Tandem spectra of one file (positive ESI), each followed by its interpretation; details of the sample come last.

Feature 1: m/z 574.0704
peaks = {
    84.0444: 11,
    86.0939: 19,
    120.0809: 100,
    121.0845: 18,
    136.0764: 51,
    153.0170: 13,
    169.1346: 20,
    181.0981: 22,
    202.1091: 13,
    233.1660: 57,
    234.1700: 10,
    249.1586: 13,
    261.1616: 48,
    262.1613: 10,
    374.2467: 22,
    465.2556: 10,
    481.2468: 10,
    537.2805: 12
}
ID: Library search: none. No confident formula. Low-mass fragments fit 120.0809 C8H10N+, 84.0444 C4H6NO+. Commonly read as 120.0809 (phenylalanine immonium), though other structures fit. RT 4.9 min.

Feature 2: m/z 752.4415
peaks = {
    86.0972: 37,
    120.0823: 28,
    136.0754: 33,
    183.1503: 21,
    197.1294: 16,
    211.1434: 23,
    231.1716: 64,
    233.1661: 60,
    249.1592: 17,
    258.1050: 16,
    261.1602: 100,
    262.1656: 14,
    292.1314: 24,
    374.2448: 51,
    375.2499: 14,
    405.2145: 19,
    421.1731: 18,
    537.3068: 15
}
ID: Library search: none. No confident formula. Low-mass fragments fit 86.0972 C5H12N+. Commonly read as 86.0972 (leucine or isoleucine immonium), though other structures fit. RT 4.9 min.

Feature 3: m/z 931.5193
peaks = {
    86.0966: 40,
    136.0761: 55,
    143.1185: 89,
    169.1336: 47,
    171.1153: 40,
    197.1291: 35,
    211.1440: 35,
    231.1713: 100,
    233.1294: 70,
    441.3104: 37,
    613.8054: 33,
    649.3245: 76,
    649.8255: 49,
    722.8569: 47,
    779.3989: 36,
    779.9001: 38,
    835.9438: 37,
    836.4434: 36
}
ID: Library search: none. No confident formula. Low-mass fragments fit 86.0966 C5H12N+. Commonly read as 86.0966 (leucine or isoleucine immonium), though other structures fit. RT 5.0 min.

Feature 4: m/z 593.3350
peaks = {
    124.0771: (8, "C7H10NO+"),
    180.1020: (100, "C10H14NO2+"),
    181.1053: 10,
    303.1717: (64, "C17H23N2O3+"),
    304.1735: 12,
    343.1677: 9,
    344.1761: (6, "C22H22N3O+"),
    468.2477: (7, "C26H34N3O5+ loss of C7H11NO")
}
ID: [M+H]+ of C33H44N4O6; best candidate, uncertain: Urobilinogen, CCC1=C(C)C(Cc2[nH]c(Cc3[nH]c(CC4NC(=O)C(C)=C4CC)c(C)c3CCC(=O)O)c(CCC(=O)O)c2C)NC1=O. Confidence 0.65. RT 5.4 min.
Ranked candidates for C33H44N4O6 [M+H]+: Urobilinogen, CCC1=C(C)C(Cc2[nH]c(Cc3[nH]c(CC4NC(=O)C(C)=C4CC)c(C)c3CCC(=O)O)c(CCC(=O)O)c2C)NC1=O, p=65%; CCC1=C(C)C(Cc2[nH]c(Cc3[nH]c(CC4NC(=O)C(CC)=C4C)c(C)c3CCC(=O)O)c(CCC(=O)O)c2C)NC1=O, p=6%; other, p=29%

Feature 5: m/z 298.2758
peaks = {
    79.0549: (12, "C6H7+"),
    81.0695: (9, "C6H9+"),
    82.0653: (13, "C5H8N+"),
    83.0846: (8, "C6H11+"),
    91.0545: (9, "C7H7+"),
    93.0705: (12, "C7H9+"),
    95.0865: (16, "C7H11+"),
    105.0692: (6, "C8H9+ loss of C10H27NO2"),
    107.0858: (8, "C8H11+ loss of C10H25NO2"),
    109.1007: (9, "C8H13+ loss of C10H23NO2"),
    119.0859: (8, "C9H11+ loss of C9H25NO2"),
    121.1008: (7, "C9H13+ loss of C9H23NO2"),
    133.1000: (6, "C10H13+ loss of C8H23NO2"),
    250.2549: (39, "C17H32N+ loss of CH4O2"),
    251.2564: 6,
    262.2538: (20, "C18H32N+ loss of 2 H2O"),
    280.2650: (100, "C18H34NO+ loss of H2O"),
    281.2684: 18
}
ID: Ion C18H36NO2+, likely [M+H]+ of C18H35NO2; structure open. Confidence 0.98. RT 5.9 min.

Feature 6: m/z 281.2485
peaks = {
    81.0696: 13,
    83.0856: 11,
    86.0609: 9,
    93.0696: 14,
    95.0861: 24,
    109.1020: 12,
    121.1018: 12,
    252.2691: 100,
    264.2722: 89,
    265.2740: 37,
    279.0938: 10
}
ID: Ion formula probably C18H33O2+. The call may need more than this one scan. Some main peaks are unassigned, so the spectrum may be mixed. RT 6.2 min.

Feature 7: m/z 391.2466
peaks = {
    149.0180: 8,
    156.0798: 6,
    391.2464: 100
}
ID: Ion formula probably C21H36NaO5+. This ion alone may not settle the call. RT 6.3 min.

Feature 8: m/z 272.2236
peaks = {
    81.0697: (5, "C6H9+ loss of C9H21NO3"),
    85.1016: (5, "C6H13+ loss of C9H17NO3"),
    90.0551: (100, "C3H8NO2+ loss of C12H22O"),
    91.0580: 5,
    95.0865: (22, "C7H11+ loss of C8H19NO3"),
    109.1018: (12, "C8H13+ loss of C7H17NO3"),
    183.1748: (4, "C12H23O+ loss of C3H7NO2")
}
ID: [M+H]+ of C15H29NO3; probably 2-(dodecanoylamino)propanoic acid, CCCCCCCCCCCC(=O)NC(C)C(=O)O or a near isomer. Class: Carboxylic acids and derivatives. Confidence 0.83. RT 6.4 min.
Ranked candidates for C15H29NO3 [M+H]+: 2-(dodecanoylamino)propanoic acid, CCCCCCCCCCCC(=O)NC(C)C(=O)O, p=41%; N-Dodecanoyl-N-methylglycine, CCCCCCCCCCCC(=O)N(C)CC(=O)O, p=17%; other, p=42%

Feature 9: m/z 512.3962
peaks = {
    123.1165: (11, "C9H15+"),
    255.2329: (30, "C16H31O2+"),
    256.2351: 13,
    312.2905: (100, "C19H38NO2+"),
    313.2958: 19,
    314.2937: 4,
    451.2762: 4,
    512.3967: (21, "C29H54NO6+ precursor")
}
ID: Ion C29H54NO6+, likely [M+H]+ of C29H53NO6; structure open. A better scan would help confirm this. Confidence 0.71. RT 6.9 min.
Ranked candidates for C29H53NO6 [M+H]+: CCCCCCCCCCCCCC(=O)OCCN1C(C)(C)CC(OC(=O)CCC(=O)O)CC1(C)C (in silico), p=13%; other, p=87%

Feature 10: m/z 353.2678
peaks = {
    67.0536: (6, "C5H7+"),
    81.0706: (11, "C6H9+"),
    93.0707: (10, "C7H9+"),
    95.0855: (19, "C7H11+"),
    107.0878: 10,
    109.1008: (8, "C8H13+"),
    121.1018: (7, "C9H13+"),
    123.1173: (10, "C9H15+"),
    133.0983: 7,
    135.1194: 13,
    145.1023: (6, "C11H13+"),
    149.1327: (19, "C11H17+"),
    159.1160: (7, "C12H15+ loss of C9H22O4"),
    161.1353: 6,
    173.1304: 6,
    243.2106: (6, "C18H27+ loss of C3H10O4"),
    261.2222: (32, "C18H29O+ loss of C3H8O3"),
    353.2685: (100, "C21H37O4+ precursor")
}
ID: Ion C21H37O4+, likely [M+H]+ of C21H36O4; structure open. A better scan would help confirm this. Confidence 0.85. RT 7.1 min.

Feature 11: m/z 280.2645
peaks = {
    69.0711: (23, "C5H9+"),
    81.0703: (53, "C6H9+ loss of C12H25NO"),
    83.0862: (29, "C6H11+ loss of C12H23NO"),
    91.0539: (20, "C7H7+ loss of C11H27NO"),
    93.0696: (28, "C7H9+ loss of C11H25NO"),
    95.0858: (100, "C7H11+ loss of C11H23NO"),
    100.0769: (20, "C5H10NO+ loss of C13H24"),
    105.0703: (26, "C8H9+ loss of C10H25NO"),
    107.0869: (32, "C8H11+ loss of C10H23NO"),
    109.1015: (62, "C8H13+ loss of C10H21NO"),
    119.0865: (30, "C9H11+ loss of C9H23NO"),
    121.1000: (33, "C9H13+ loss of C9H21NO"),
    123.1175: (28, "C9H15+ loss of C9H19NO"),
    133.1005: (41, "C10H13+ loss of C8H21NO"),
    147.1165: (21, "C11H15+ loss of C7H19NO"),
    149.1312: 27,
    161.1328: 28,
    263.2367: (28, "C18H31O+ loss of NH3")
}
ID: Tentatively the lipid FA 18:2 amide (C18H33NO, [M+H]+). Confidence 0.65. RT 7.5 min.

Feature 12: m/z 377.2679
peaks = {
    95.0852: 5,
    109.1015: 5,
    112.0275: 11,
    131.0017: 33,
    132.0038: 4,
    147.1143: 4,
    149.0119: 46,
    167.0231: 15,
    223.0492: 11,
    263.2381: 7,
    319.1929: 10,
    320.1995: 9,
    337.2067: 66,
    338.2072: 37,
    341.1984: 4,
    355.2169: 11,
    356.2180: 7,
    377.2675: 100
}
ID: The ion is C21H38NaO4+. This ion alone may not settle the call. Some main peaks are unassigned, so the spectrum may be mixed. RT 7.5 min.

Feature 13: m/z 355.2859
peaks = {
    81.0705: (50, "C6H9+"),
    93.0702: (27, "C7H9+"),
    95.0856: (100, "C7H11+"),
    107.0855: (29, "C8H11+"),
    109.1014: (81, "C8H13+"),
    119.0855: (28, "C9H11+"),
    121.1011: (42, "C9H13+"),
    123.1170: (42, "C9H15+"),
    133.1015: (46, "C10H13+"),
    135.1168: (32, "C10H15+"),
    137.1330: (32, "C10H17+"),
    147.1169: (48, "C11H15+"),
    161.1328: (45, "C12H17+ loss of C9H22O4"),
    163.1475: (25, "C12H19+ loss of C9H20O4"),
    175.1483: (30, "C13H19+ loss of C8H20O4"),
    245.2271: (61, "C18H29+ loss of C3H10O4"),
    263.2375: (85, "C18H31O+ loss of C3H8O3"),
    337.2744: (36, "C21H37O3+ loss of H2O")
}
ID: Ion C21H39O4+, likely [M+H]+ of C21H38O4; structure open. Confidence 0.95. RT 7.5 min.

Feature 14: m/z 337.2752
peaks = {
    67.0547: (29, "C5H7+"),
    79.0537: (23, "C6H7+"),
    81.0702: (77, "C6H9+"),
    83.0858: (16, "C6H11+"),
    91.0541: (23, "C7H7+"),
    93.0703: (31, "C7H9+"),
    95.0858: (100, "C7H11+"),
    105.0698: (22, "C8H9+"),
    107.0862: (25, "C8H11+"),
    109.1014: (56, "C8H13+"),
    119.0854: (27, "C9H11+"),
    121.1012: (20, "C9H13+"),
    123.1175: (12, "C9H15+"),
    133.1008: (26, "C10H13+"),
    135.1174: (11, "C10H15+"),
    147.1170: (18, "C11H15+ loss of C10H22O3"),
    161.1331: (14, "C12H17+ loss of C9H20O3"),
    337.2753: (86, "C21H37O3+ precursor")
}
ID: Tentatively the lipid MG 18:2 (C21H38O4, [M+H-H2O]+). Confidence 0.58. RT 7.6 min.

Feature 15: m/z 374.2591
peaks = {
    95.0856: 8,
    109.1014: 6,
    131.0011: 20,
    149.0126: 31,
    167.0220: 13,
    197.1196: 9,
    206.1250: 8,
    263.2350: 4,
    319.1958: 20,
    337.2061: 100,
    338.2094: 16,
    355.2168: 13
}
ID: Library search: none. No confident formula. Low-mass fragments fit 109.1014 C8H13+, 95.0856 C7H11+. RT 7.7 min.

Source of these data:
Organism or sample type: Mus musculus
Instrument: impact
Method: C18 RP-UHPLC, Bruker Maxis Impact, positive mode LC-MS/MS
